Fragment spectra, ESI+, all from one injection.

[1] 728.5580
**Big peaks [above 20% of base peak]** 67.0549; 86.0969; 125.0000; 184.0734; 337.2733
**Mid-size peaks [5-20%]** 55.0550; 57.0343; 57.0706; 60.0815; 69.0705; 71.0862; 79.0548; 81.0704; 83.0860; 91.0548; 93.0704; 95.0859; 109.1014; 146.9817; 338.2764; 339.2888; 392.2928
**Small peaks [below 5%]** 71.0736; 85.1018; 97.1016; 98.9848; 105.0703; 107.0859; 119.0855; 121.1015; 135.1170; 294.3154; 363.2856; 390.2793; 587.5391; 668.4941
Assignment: Ion formula probably C41H79NO7P+. RT = 5.6 min.
Peak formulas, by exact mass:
55.0550 C4H7+
57.0343 C3H5O+
57.0706 C4H9+
60.0815 C3H10N+
67.0549 C5H7+
69.0705 C5H9+
71.0862 C5H11+
79.0548 C6H7+
81.0704 C6H9+
83.0860 C6H11+
86.0969 C5H12N+
91.0548 C7H7+
93.0704 C7H9+
95.0859 C7H11+
105.0703 C8H9+
107.0859 C8H11+
109.1014 C8H13+
125.0000 C2H6O4P+
184.0734 C5H15NO4P+
337.2733 C21H37O3+
339.2888 C21H39O3+
392.2928 C20H43NO4P+

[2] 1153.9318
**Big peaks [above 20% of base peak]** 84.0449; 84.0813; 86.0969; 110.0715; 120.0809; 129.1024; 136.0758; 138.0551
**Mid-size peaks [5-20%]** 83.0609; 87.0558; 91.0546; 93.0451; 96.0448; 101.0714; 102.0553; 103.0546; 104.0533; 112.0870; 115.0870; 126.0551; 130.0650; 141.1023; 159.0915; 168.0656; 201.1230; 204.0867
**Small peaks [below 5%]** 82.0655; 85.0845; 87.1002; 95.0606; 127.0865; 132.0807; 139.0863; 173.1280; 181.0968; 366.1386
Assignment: Fragments with one fitting formula: 159.0915 C10H11N2+, 130.0650 C9H8N+, 120.0809 C8H10N+, 115.0870 C5H11N2O+, 112.0870 C5H10N3+, 110.0715 C5H8N3+, 103.0546 C8H7+, 102.0553 C4H8NO2+, 101.0714 C4H9N2O+, 96.0448 C5H6NO+, 93.0451 C5H5N2+, 91.0546 C7H7+, 87.0558 C3H7N2O+, 86.0969 C5H12N+, 84.0813 C5H10N+, 84.0449 C4H6NO+, 83.0609 C4H7N2+. Possible markers: 120.0809 (phenylalanine immonium), 110.0715 (histidine immonium), 86.0969 (leucine or isoleucine immonium). No confident formula. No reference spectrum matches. RT = 6.0 min

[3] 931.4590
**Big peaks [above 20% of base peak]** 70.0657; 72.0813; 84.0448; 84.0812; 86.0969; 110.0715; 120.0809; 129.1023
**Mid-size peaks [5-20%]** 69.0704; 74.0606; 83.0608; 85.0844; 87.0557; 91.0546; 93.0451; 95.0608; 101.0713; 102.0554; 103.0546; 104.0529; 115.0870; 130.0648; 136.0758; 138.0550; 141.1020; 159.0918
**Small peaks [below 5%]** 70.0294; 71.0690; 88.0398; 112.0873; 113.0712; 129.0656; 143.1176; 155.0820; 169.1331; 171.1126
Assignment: Fragments with one fitting formula: 159.0918 C10H11N2+, 130.0648 C9H8N+, 120.0809 C8H10N+, 115.0870 C5H11N2O+, 110.0715 C5H8N3+, 103.0546 C8H7+, 102.0554 C4H8NO2+, 101.0713 C4H9N2O+, 95.0608 C5H7N2+, 93.0451 C5H5N2+, 91.0546 C7H7+, 87.0557 C3H7N2O+, 86.0969 C5H12N+, 84.0812 C5H10N+, 84.0448 C4H6NO+, 83.0608 C4H7N2+, 74.0606 C3H8NO+, 72.0813 C4H10N+, 70.0657 C4H8N+, 69.0704 C5H9+. Possible markers: 120.0809 (phenylalanine immonium), 110.0715 (histidine immonium), 86.0969 (leucine or isoleucine immonium). No confident formula. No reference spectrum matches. RT = 6.0 min

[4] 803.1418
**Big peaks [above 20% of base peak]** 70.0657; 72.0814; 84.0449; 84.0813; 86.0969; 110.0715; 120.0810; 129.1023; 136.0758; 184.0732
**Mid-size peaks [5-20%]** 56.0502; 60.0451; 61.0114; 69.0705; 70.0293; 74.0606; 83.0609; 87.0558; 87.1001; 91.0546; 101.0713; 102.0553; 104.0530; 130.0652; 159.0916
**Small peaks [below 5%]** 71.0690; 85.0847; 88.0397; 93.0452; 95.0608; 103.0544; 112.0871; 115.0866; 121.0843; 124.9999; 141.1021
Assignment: Fragments with one fitting formula: 159.0916 C10H11N2+, 130.0652 C9H8N+, 120.0810 C8H10N+, 110.0715 C5H8N3+, 102.0553 C4H8NO2+, 101.0713 C4H9N2O+, 91.0546 C7H7+, 87.0558 C3H7N2O+, 86.0969 C5H12N+, 84.0813 C5H10N+, 84.0449 C4H6NO+, 83.0609 C4H7N2+, 74.0606 C3H8NO+, 72.0814 C4H10N+, 70.0657 C4H8N+, 70.0293 C3H4NO+, 69.0705 C5H9+, 60.0451 C2H6NO+, 56.0502 C3H6N+. Possible markers: 120.0810 (phenylalanine immonium), 110.0715 (histidine immonium), 84.0813 (lysine or pipecolate immonium). No confident formula. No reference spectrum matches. RT = 6.0 min

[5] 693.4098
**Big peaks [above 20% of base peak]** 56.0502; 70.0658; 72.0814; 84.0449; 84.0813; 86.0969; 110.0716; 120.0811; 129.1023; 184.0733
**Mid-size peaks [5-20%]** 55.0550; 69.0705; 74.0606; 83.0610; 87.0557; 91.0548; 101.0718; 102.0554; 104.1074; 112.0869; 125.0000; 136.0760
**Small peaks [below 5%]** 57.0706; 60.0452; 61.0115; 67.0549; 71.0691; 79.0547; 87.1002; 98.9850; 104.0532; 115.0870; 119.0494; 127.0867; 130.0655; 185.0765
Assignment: Fragments with one fitting formula: 136.0760 C8H10NO+, 120.0811 C8H10N+, 112.0869 C5H10N3+, 110.0716 C5H8N3+, 104.1074 C5H14NO+, 102.0554 C4H8NO2+, 101.0718 C4H9N2O+, 91.0548 C7H7+, 87.0557 C3H7N2O+, 86.0969 C5H12N+, 84.0813 C5H10N+, 84.0449 C4H6NO+, 83.0610 C4H7N2+, 74.0606 C3H8NO+, 72.0814 C4H10N+, 70.0658 C4H8N+, 69.0705 C5H9+, 56.0502 C3H6N+, 55.0550 C4H7+. Possible markers: 136.0760 (tyrosine immonium), 120.0811 (phenylalanine immonium), 110.0716 (histidine immonium). No confident formula. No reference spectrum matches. RT = 5.9 min

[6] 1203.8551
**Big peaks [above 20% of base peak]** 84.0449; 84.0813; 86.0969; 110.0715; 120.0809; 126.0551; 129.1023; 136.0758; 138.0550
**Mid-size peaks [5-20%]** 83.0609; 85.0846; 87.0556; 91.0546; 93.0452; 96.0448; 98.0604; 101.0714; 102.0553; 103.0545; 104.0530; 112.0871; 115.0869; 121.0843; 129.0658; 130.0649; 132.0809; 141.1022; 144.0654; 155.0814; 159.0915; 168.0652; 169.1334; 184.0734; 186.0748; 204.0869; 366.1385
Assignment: Fragments with one fitting formula: 159.0915 C10H11N2+, 144.0654 C6H10NO3+, 132.0809 C9H10N+, 130.0649 C9H8N+, 129.0658 C5H9N2O2+, 120.0809 C8H10N+, 115.0869 C5H11N2O+, 112.0871 C5H10N3+, 110.0715 C5H8N3+, 103.0545 C8H7+, 102.0553 C4H8NO2+, 101.0714 C4H9N2O+, 98.0604 C5H8NO+, 96.0448 C5H6NO+, 93.0452 C5H5N2+, 91.0546 C7H7+, 87.0556 C3H7N2O+, 86.0969 C5H12N+, 84.0813 C5H10N+, 84.0449 C4H6NO+, 83.0609 C4H7N2+. Possible markers: 120.0809 (phenylalanine immonium), 110.0715 (histidine immonium), 91.0546 (benzyl or tropylium). No confident formula. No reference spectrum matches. RT = 6.0 min

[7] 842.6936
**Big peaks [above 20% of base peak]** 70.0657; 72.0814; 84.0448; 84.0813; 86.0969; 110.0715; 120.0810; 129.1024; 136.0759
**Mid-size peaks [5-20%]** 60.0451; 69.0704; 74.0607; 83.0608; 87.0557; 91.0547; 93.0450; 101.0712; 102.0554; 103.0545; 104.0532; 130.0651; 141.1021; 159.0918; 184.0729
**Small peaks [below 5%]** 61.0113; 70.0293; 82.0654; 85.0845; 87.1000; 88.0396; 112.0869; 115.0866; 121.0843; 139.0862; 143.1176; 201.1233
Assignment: Fragments with one fitting formula: 159.0918 C10H11N2+, 130.0651 C9H8N+, 120.0810 C8H10N+, 110.0715 C5H8N3+, 103.0545 C8H7+, 102.0554 C4H8NO2+, 101.0712 C4H9N2O+, 93.0450 C5H5N2+, 91.0547 C7H7+, 87.0557 C3H7N2O+, 86.0969 C5H12N+, 84.0813 C5H10N+, 84.0448 C4H6NO+, 83.0608 C4H7N2+, 74.0607 C3H8NO+, 72.0814 C4H10N+, 70.0657 C4H8N+, 69.0704 C5H9+, 60.0451 C2H6NO+. Possible markers: 120.0810 (phenylalanine immonium), 110.0715 (histidine immonium), 84.0813 (lysine or pipecolate immonium). No confident formula. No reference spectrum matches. RT = 6.1 min

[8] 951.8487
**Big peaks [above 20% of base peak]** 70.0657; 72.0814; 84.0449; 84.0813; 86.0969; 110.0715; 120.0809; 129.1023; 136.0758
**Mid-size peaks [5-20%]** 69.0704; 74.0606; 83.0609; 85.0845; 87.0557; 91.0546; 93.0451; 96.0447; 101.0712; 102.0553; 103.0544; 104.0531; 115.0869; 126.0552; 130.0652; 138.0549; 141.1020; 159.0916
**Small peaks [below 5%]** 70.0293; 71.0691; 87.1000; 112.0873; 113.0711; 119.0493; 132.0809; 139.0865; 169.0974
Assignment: Fragments with one fitting formula: 159.0916 C10H11N2+, 130.0652 C9H8N+, 120.0809 C8H10N+, 115.0869 C5H11N2O+, 110.0715 C5H8N3+, 103.0544 C8H7+, 102.0553 C4H8NO2+, 101.0712 C4H9N2O+, 96.0447 C5H6NO+, 93.0451 C5H5N2+, 91.0546 C7H7+, 87.0557 C3H7N2O+, 86.0969 C5H12N+, 84.0813 C5H10N+, 84.0449 C4H6NO+, 83.0609 C4H7N2+, 74.0606 C3H8NO+, 72.0814 C4H10N+, 70.0657 C4H8N+, 69.0704 C5H9+. Possible markers: 120.0809 (phenylalanine immonium), 110.0715 (histidine immonium), 84.0813 (lysine or pipecolate immonium). No confident formula. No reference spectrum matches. RT = 6.0 min

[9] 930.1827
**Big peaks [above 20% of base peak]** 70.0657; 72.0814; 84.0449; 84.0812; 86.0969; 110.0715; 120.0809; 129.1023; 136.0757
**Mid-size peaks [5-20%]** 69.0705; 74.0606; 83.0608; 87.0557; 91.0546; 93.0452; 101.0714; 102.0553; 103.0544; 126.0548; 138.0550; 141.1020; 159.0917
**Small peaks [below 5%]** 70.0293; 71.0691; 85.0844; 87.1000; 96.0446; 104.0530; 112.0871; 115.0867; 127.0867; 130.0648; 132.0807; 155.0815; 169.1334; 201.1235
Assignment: Fragments with one fitting formula: 159.0917 C10H11N2+, 120.0809 C8H10N+, 110.0715 C5H8N3+, 103.0544 C8H7+, 102.0553 C4H8NO2+, 101.0714 C4H9N2O+, 93.0452 C5H5N2+, 91.0546 C7H7+, 87.0557 C3H7N2O+, 86.0969 C5H12N+, 84.0812 C5H10N+, 84.0449 C4H6NO+, 83.0608 C4H7N2+, 74.0606 C3H8NO+, 72.0814 C4H10N+, 70.0657 C4H8N+, 69.0705 C5H9+. Possible markers: 120.0809 (phenylalanine immonium), 110.0715 (histidine immonium), 86.0969 (leucine or isoleucine immonium). No confident formula. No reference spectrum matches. RT = 6.0 min

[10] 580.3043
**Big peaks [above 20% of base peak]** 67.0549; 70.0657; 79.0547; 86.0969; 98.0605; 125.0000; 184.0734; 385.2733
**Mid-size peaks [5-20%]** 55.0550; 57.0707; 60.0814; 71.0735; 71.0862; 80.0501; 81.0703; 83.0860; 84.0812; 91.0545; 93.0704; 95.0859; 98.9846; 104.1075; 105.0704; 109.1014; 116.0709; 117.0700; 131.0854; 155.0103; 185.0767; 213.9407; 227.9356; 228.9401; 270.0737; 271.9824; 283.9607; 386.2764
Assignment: Fragments with one fitting formula: 131.0854 C10H11+, 117.0700 C9H9+, 116.0709 C5H10NO2+, 109.1014 C8H13+, 105.0704 C8H9+, 104.1075 C5H14NO+, 98.0605 C5H8NO+, 95.0859 C7H11+, 93.0704 C7H9+, 91.0545 C7H7+, 86.0969 C5H12N+, 84.0812 C5H10N+, 83.0860 C6H11+, 81.0703 C6H9+, 80.0501 C5H6N+, 79.0547 C6H7+, 71.0862 C5H11+, 70.0657 C4H8N+, 67.0549 C5H7+, 60.0814 C3H10N+, 57.0707 C4H9+, 55.0550 C4H7+. Possible markers: 91.0545 (benzyl or tropylium), 70.0657 (proline immonium). No confident formula. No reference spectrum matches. RT = 5.9 min

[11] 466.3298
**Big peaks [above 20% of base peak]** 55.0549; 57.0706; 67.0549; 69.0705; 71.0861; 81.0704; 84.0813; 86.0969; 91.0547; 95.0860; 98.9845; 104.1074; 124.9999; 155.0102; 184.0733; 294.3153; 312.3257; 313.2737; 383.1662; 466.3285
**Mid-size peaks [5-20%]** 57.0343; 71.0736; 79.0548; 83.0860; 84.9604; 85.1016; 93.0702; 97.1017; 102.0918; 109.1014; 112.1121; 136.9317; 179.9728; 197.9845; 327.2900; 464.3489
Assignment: Probably LPE O-18:1, C23H48NO6P, as [M+H]+. RT = 5.9 min.
Peak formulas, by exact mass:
55.0549 C4H7+
57.0343 C3H5O+
57.0706 C4H9+
67.0549 C5H7+
69.0705 C5H9+
71.0861 C5H11+
79.0548 C6H7+
81.0704 C6H9+
83.0860 C6H11+
84.0813 C5H10N+
85.1016 C6H13+
86.0969 C5H12N+
91.0547 C7H7+
93.0702 C7H9+
95.0860 C7H11+
97.1017 C7H13+
98.9845 H4O4P+
102.0918 C5H12NO+
104.1074 C5H14NO+
109.1014 C8H13+
112.1121 C7H14N+
124.9999 C2H6O4P+
155.0102 C3H8O5P+
184.0733 C5H15NO4P+
294.3153 C20H40N+
312.3257 C20H42NO+
313.2737 C19H37O3+
327.2900 C20H39O3+
466.3285 precursor

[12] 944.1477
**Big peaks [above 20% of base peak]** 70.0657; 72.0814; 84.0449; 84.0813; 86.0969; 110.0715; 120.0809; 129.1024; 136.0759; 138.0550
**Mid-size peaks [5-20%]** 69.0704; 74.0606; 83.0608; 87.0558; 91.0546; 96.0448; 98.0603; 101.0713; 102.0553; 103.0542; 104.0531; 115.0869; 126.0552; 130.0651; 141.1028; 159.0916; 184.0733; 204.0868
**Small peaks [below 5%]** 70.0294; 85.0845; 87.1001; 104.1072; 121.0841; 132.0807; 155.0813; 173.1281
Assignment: Fragments with one fitting formula: 159.0916 C10H11N2+, 141.1028 C7H13N2O+, 130.0651 C9H8N+, 120.0809 C8H10N+, 115.0869 C5H11N2O+, 110.0715 C5H8N3+, 103.0542 C8H7+, 102.0553 C4H8NO2+, 101.0713 C4H9N2O+, 98.0603 C5H8NO+, 96.0448 C5H6NO+, 91.0546 C7H7+, 87.0558 C3H7N2O+, 86.0969 C5H12N+, 84.0813 C5H10N+, 84.0449 C4H6NO+, 83.0608 C4H7N2+, 74.0606 C3H8NO+, 72.0814 C4H10N+, 70.0657 C4H8N+, 69.0704 C5H9+. Possible markers: 120.0809 (phenylalanine immonium), 110.0715 (histidine immonium), 84.0813 (lysine or pipecolate immonium). No confident formula. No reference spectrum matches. RT = 5.9 min

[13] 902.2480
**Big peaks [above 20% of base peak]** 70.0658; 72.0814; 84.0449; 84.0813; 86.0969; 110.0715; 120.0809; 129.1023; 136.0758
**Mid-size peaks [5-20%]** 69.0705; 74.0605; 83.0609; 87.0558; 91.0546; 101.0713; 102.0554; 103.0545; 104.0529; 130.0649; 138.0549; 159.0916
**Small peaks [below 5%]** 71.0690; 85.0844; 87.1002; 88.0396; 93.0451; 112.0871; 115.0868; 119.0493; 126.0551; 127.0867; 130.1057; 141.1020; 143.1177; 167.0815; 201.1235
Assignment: Fragments with one fitting formula: 159.0916 C10H11N2+, 130.0649 C9H8N+, 120.0809 C8H10N+, 110.0715 C5H8N3+, 103.0545 C8H7+, 102.0554 C4H8NO2+, 101.0713 C4H9N2O+, 91.0546 C7H7+, 87.0558 C3H7N2O+, 86.0969 C5H12N+, 84.0813 C5H10N+, 84.0449 C4H6NO+, 83.0609 C4H7N2+, 74.0605 C3H8NO+, 72.0814 C4H10N+, 70.0658 C4H8N+, 69.0705 C5H9+. Possible markers: 120.0809 (phenylalanine immonium), 110.0715 (histidine immonium), 86.0969 (leucine or isoleucine immonium). No confident formula. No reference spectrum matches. RT = 6.0 min

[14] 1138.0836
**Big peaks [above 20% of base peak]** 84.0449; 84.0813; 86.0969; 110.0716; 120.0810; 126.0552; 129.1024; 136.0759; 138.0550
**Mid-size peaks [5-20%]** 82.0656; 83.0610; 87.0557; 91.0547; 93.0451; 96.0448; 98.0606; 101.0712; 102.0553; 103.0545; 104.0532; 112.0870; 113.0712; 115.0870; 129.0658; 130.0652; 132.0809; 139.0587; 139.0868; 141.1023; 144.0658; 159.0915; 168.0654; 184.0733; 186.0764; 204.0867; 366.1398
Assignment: Fragments with one fitting formula: 159.0915 C10H11N2+, 144.0658 C6H10NO3+, 132.0809 C9H10N+, 130.0652 C9H8N+, 129.0658 C5H9N2O2+, 120.0810 C8H10N+, 115.0870 C5H11N2O+, 113.0712 C5H9N2O+, 112.0870 C5H10N3+, 110.0716 C5H8N3+, 103.0545 C8H7+, 102.0553 C4H8NO2+, 101.0712 C4H9N2O+, 98.0606 C5H8NO+, 96.0448 C5H6NO+, 93.0451 C5H5N2+, 91.0547 C7H7+, 87.0557 C3H7N2O+, 86.0969 C5H12N+, 84.0813 C5H10N+, 84.0449 C4H6NO+, 83.0610 C4H7N2+, 82.0656 C5H8N+. Possible markers: 120.0810 (phenylalanine immonium), 110.0716 (histidine immonium), 84.0813 (lysine or pipecolate immonium). No confident formula. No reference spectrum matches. RT = 5.9 min

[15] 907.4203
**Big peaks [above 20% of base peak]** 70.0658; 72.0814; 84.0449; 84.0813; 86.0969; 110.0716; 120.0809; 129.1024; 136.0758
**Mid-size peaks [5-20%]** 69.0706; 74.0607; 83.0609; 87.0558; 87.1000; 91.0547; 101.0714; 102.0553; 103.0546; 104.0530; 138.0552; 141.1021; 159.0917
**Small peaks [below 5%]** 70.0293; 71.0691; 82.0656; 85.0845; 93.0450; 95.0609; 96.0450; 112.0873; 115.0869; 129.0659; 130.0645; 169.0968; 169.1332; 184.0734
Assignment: Fragments with one fitting formula: 159.0917 C10H11N2+, 120.0809 C8H10N+, 110.0716 C5H8N3+, 103.0546 C8H7+, 102.0553 C4H8NO2+, 101.0714 C4H9N2O+, 91.0547 C7H7+, 87.0558 C3H7N2O+, 86.0969 C5H12N+, 84.0813 C5H10N+, 84.0449 C4H6NO+, 83.0609 C4H7N2+, 74.0607 C3H8NO+, 72.0814 C4H10N+, 70.0658 C4H8N+, 69.0706 C5H9+. Possible markers: 120.0809 (phenylalanine immonium), 110.0716 (histidine immonium), 84.0813 (lysine or pipecolate immonium). No confident formula. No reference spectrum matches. RT = 5.9 min

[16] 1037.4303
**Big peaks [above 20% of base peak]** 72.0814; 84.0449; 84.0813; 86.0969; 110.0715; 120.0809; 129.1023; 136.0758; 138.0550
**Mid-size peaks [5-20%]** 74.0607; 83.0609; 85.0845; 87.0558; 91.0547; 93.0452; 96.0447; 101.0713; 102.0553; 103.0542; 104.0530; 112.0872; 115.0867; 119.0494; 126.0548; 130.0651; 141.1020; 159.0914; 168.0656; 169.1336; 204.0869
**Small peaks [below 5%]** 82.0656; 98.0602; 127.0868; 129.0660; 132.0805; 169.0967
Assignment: Fragments with one fitting formula: 159.0914 C10H11N2+, 130.0651 C9H8N+, 120.0809 C8H10N+, 115.0867 C5H11N2O+, 112.0872 C5H10N3+, 110.0715 C5H8N3+, 103.0542 C8H7+, 102.0553 C4H8NO2+, 101.0713 C4H9N2O+, 96.0447 C5H6NO+, 93.0452 C5H5N2+, 91.0547 C7H7+, 87.0558 C3H7N2O+, 86.0969 C5H12N+, 84.0813 C5H10N+, 84.0449 C4H6NO+, 83.0609 C4H7N2+, 74.0607 C3H8NO+, 72.0814 C4H10N+. Possible markers: 120.0809 (phenylalanine immonium), 110.0715 (histidine immonium), 86.0969 (leucine or isoleucine immonium). No confident formula. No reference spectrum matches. RT = 6.0 min

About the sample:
Organism or sample type: Mus musculus
Acquired on: Q Exactive
Study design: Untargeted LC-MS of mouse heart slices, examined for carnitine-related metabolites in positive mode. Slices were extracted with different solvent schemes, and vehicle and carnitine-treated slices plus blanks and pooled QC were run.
Method: C8 column, positive mode, Q Exactive
Material: heart slices
Project: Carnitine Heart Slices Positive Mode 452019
